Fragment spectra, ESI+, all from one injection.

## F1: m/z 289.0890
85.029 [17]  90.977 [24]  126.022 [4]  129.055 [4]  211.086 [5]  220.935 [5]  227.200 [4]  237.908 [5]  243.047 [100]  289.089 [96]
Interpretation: Best ion formula, uncertain: C10H18NaO8+. The call may need more than this one scan. Confidence 0.69. Retention 34 s.
Assigned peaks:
- m/z 85.029 C4H5O2+
- m/z 243.047 C8H12NaO7+
- m/z 289.089 C10H18NaO8+ precursor

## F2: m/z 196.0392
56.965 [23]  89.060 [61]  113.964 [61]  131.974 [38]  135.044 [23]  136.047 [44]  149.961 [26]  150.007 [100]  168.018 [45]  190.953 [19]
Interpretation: Reads as inorganic or metal-containing ion. Confidence 0.80. Retention 158 s.

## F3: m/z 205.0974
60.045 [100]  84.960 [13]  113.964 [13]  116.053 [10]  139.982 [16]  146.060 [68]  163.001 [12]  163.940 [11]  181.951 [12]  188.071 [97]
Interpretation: [M+H]+ of C11H12N2O2; best candidate, uncertain: Tryptophan, NC(Cc1c[nH]c2ccccc12)C(=O)O. Class: Indoles and derivatives. Confidence 0.61. Retention 177 s.
Structure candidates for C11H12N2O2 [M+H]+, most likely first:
- Tryptophan, NC(Cc1c[nH]c2ccccc12)C(=O)O (0.61)
- 2-(1H-indol-3-ylmethylamino)acetic acid, O=C(O)CNCc1c[nH]c2ccccc12 (0.03)
- none of these (0.36)
Assigned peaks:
- m/z 60.045 C2H6NO+
- m/z 146.060 C9H8NO+
- m/z 188.071 C11H10NO2+
